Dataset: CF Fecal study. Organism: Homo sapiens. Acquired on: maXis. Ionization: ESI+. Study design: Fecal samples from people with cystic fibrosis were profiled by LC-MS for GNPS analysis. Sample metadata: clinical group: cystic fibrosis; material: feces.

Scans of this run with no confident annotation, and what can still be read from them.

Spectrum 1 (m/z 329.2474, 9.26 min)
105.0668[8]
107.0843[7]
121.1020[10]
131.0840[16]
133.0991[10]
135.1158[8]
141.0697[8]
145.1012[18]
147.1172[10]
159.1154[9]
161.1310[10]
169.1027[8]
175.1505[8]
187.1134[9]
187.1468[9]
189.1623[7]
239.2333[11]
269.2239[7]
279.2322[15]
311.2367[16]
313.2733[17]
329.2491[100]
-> Ion formula C22H33O2+; adduct and structure open.

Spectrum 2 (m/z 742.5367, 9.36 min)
184.0723[30] <C5H15NO4P+>
306.2795[100] <C20H36NO+>
307.2843[21]
308.2943[45] <C20H38NO+>
309.2999[11]
310.2965[6]
429.2565[4]
601.5235[4]
-> Best ion formula, uncertain: C41H77NO8P+. Class: Glycerophospholipids.
Possible structures for C41H76NO8P [M+H]+ (probability): 30% LNAPE 18:1/N-18:2, CCCCCC=CCC=CCCCCCCCC(=O)NCCOP(=O)(O)OCC(O)COC(=O)CCCCCCCC=CCCCCCCCC; 70% none of these

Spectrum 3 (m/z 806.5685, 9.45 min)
124.9998[2]
146.9806[5]
184.0734[100] <C5H15NO4P+>
185.0760[4]
806.5667[21] <precursor>
-> Likely formula C46H80NO8P ([M+H]+, ion C46H81NO8P+). A better scan would help confirm this.

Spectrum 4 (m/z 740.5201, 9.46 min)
146.9793[4]
184.0720[20] <C5H15NO4P+>
306.2783[100] <C20H36NO+>
307.2808[22]
308.2935[47] <C20H38NO+>
309.2972[12]
324.2924[3]
327.2220[2]
339.2899[3]
379.2815[13] <C23H39O4+>
380.2845[12]
381.2865[6]
433.2273[2]
738.4880[5]
-> [M+H]+ of C41H74NO8P; a weak lead is LNAPE 18:2/N-18:2, CCCCCC=CCC=CCCCCCCCC(=O)NCCOP(=O)(O)OCC(O)COC(=O)CCCCCCCC=CCC=CCCCCC or something close to it.
Possible structures for C41H74NO8P [M+H]+ (probability): 57% LNAPE 18:2/N-18:2, CCCCCC=CCC=CCCCCCCCC(=O)NCCOP(=O)(O)OCC(O)COC(=O)CCCCCCCC=CCC=CCCCCC; 43% none of these

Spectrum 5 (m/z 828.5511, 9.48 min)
119.0876[3]
146.9819[55] <C2H5NaO4P+>
147.9875[7]
152.0029[6]
161.1348[3]
164.9906[4]
204.0835[5] <C6H15NNaO5+>
264.2689[3] <C18H34N+>
267.2199[5]
282.2781[3] <C18H36NO+>
339.2868[3]
441.2377[7]
478.3275[4]
513.2341[8] <C27H39NaO6P+>
623.5006[9]
624.5105[9]
625.5170[3]
645.4814[38]
646.4852[16]
647.4941[12]
769.4760[5] <C43H71NaO8P+ loss of C3H9N>
828.5496[100] <precursor>
-> Ion formula C46H80NNaO8P+; adduct and structure open. Class: Glycerophospholipids.

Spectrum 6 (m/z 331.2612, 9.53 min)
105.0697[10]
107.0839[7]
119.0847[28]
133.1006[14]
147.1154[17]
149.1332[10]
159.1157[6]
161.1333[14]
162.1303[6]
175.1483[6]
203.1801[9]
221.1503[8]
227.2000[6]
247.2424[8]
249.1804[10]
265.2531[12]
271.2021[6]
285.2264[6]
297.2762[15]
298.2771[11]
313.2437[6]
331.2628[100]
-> A weak lead: FA 22:5, C22H34O2, [M+H]+.

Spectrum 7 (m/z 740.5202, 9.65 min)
125.0022[6]
138.0591[4]
184.0738[48]
306.2782[100] <C20H36NO+>
307.2817[24]
308.2947[42] <C20H38NO+>
309.3000[11]
339.2921[4]
433.2381[5]
601.5237[4]
603.5427[5]
738.4955[5]
-> Best ion formula, uncertain: C39H76NNaO8P+.
Possible structures for C39H76NO8P [M+Na]+ (probability): 50% CCCCCCC=CCCCCCCCCCC(=O)NCCOP(=O)(O)OCC(O)COC(=O)CCCCCCCCCCCCCCC; 50% none of these

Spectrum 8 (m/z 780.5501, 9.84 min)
124.9979[3]
146.9843[6] <C4H4O4P+>
184.0736[100] <C5H15NO4P+>
185.0765[6]
264.2672[7] <C18H34N+>
575.4995[4] <C37H67O4+>
597.4794[5]
721.4877[3]
780.5507[6] <precursor>
-> Best ion formula, uncertain: C44H79NO8P+. A better scan would help confirm this.

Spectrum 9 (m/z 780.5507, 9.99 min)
109.1018[3]
125.0000[7]
146.9815[31] <C2H5NaO4P+>
164.9898[3]
184.0730[100]
185.0776[3]
239.2364[5] <C16H31O+>
245.2250[5] <C18H29+>
441.2351[4] <C21H39NaO6P+>
575.5059[7]
576.5020[3]
577.5126[4]
595.4662[4]
597.4768[13]
598.4892[5] <C33H70NNaO4P+>
721.4690[5]
778.5260[9]
780.5502[58] <precursor>
-> Best ion formula, uncertain: C42H80NNaO8P+.

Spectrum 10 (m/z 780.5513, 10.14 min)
124.9988[4]
146.9812[72] <C2H5NaO4P+>
147.1140[3]
147.9826[4]
161.1329[2]
164.9923[3]
184.0728[100]
185.0754[7]
189.1611[3]
263.2394[3]
441.2383[3]
465.2361[6] <C23H39NaO6P+>
575.5003[11]
576.5063[5]
577.5171[3]
595.4654[5]
597.4833[9]
598.4867[5]
721.4766[8] <C39H71NaO8P+ loss of C3H9N>
722.4953[3]
778.5363[18]
780.5521[86] <precursor>
-> Best ion formula, uncertain: C42H80NNaO8P+. Class: Glycerophospholipids.

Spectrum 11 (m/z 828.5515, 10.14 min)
131.0848[15] <C10H11+>
138.0524[7] <C5H9NNaO2+>
146.9815[82] <C2H5NaO4P+>
147.9846[8]
184.0728[18]
204.0877[7]
262.2631[7]
263.2527[10]
264.2664[19]
306.2809[7]
441.2325[7]
513.2384[11] <C27H39NaO6P+>
623.5051[8]
645.4860[28]
646.4848[15]
646.5443[5]
646.6247[6]
647.4978[10]
648.5041[12] <C37H72NNaO4P+>
769.4773[10] <C43H71NaO8P+ loss of C3H9N>
770.4853[6]
828.5532[100] <precursor>
-> Probably PC O-38:7;O, C46H80NO8P, as [M+Na]+.

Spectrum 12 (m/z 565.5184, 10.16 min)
109.1003[10] <C8H13+>
111.1152[8]
121.1006[12] <C9H13+>
125.1294[7]
129.0902[9] <C7H13O2+>
149.1318[12] <C11H17+>
153.1250[7]
163.1479[12] <C12H19+>
167.1410[12]
177.1657[14]
185.1501[7]
209.1924[8]
227.2080[7]
247.2421[21] <C18H31+>
265.2522[100] <C18H33O+>
266.2541[24]
283.2610[47] <C18H35O2+>
284.2675[14]
369.3504[10]
529.4920[16]
547.5140[8]
548.5081[7]
-> Ion formula C36H69O4+; adduct and structure open. Class: Fatty Acyls. A better scan would help confirm this.

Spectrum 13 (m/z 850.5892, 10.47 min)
168.0641[5] <C8H10NO3+>
184.0720[8]
224.2365[26] <C15H30N+>
225.2428[7]
236.2369[100] <C16H30N+>
237.2406[15]
252.2675[13] <C17H34N+>
254.2458[14] <C16H32NO+>
264.2694[53] <C18H34N+>
265.2687[10]
282.2786[16] <C18H36NO+>
362.0356[6]
478.4611[17] <C31H60NO2+>
490.4583[17] <C32H60NO2+>
491.4599[12]
492.4709[10]
508.4743[60] <C32H62NO3+>
509.4738[25]
526.4795[16] <C32H64NO4+>
527.4759[8]
832.5742[27] <C44H82NO13+ loss of H2O>
833.5815[25] <C44H83NO13+•>
-> A weak lead: Hex2Cer 32:1;O3, C44H83NO14, [M+H]+.

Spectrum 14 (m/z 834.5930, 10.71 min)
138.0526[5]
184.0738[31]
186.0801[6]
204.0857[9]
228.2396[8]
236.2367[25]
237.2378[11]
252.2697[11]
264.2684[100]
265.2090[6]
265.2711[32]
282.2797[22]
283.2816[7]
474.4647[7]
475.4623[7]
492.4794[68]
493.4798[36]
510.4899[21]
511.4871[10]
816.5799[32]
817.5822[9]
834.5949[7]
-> Losses from the precursor: H2O to 816.5799, C12H20O10 to 510.4899.

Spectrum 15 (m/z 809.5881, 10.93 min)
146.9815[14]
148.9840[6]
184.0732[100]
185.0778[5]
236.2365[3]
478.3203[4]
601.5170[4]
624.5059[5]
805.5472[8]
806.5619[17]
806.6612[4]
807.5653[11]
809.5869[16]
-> A weak lead: PC 38:5, C46H82NO8P, [M+H]+. The selected precursor is its M+1 isotope peak.

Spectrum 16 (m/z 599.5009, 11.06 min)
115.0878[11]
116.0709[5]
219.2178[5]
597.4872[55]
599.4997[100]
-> Ion formula C37H68NaO4+; adduct and structure open. A better scan would help confirm this.

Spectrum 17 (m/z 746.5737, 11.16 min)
117.0862[4]
184.0739[100] <C5H15NO4P+>
185.0760[8]
306.2803[11] <C20H36NO+>
308.2903[10]
313.2751[10] <C22H35N+•>
339.2881[5] <C21H39O3+>
387.2307[4]
746.5711[15] <precursor>
-> Likely formula C41H80NO8P ([M+H]+, ion C41H81NO8P+). Class: Glycerophospholipids.

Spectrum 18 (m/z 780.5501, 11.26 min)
124.9979[2]
143.9703[2]
146.9797[4]
184.0734[100] <C5H15NO4P+>
185.0758[5]
215.1453[2]
233.1722[2]
780.5510[8] <precursor>
-> Likely formula C44H78NO8P ([M+H]+, ion C44H79NO8P+). A better scan would help confirm this.

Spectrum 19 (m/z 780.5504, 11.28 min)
124.9984[5]
146.9808[8]
184.0739[100] <C5H15NO4P+>
185.0758[5]
780.5515[12] <precursor>
-> Likely formula C44H78NO8P ([M+H]+, ion C44H79NO8P+). Class: Glycerophospholipids. A better scan would help confirm this.

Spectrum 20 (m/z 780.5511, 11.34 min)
109.1008[2]
125.0014[3]
146.9816[41] <C2H5NaO4P+>
147.9820[2]
149.0932[2]
164.9912[3]
184.0730[100]
185.0770[5]
339.2894[2]
465.2356[3]
466.2438[2]
575.5009[11]
576.5102[3]
597.4825[10]
598.4828[5]
721.4767[2]
780.5508[45] <precursor>
-> Best ion formula, uncertain: C42H80NNaO8P+. Class: Glycerophospholipids.

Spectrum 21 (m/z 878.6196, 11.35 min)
252.2687[31] <C17H34N+>
253.2698[12]
264.2680[100] <C18H34N+>
265.2707[28]
272.2576[4] <C16H34NO2+>
282.2772[10] <C18H36NO+>
283.2819[4]
283.9910[5]
305.9795[14]
506.4868[12]
507.4851[4]
518.4905[11] <C34H64NO2+>
519.4984[13]
520.5037[4]
536.5030[64] <C34H66NO3+>
537.5071[22]
538.5071[5]
554.5146[14] <C34H68NO4+>
555.5162[11]
860.6107[25] <C46H86NO13+ loss of H2O>
861.6117[12]
878.6144[5] <precursor>
-> A weak lead: Hex2Cer 34:1;O3, C46H87NO14, [M+H]+.

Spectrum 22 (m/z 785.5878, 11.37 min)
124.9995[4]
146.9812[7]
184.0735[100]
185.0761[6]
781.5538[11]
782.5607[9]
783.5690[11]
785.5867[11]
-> Probably PC 36:3, C44H82NO8P, as [M+H]+. The selected precursor is its M+1 isotope peak.
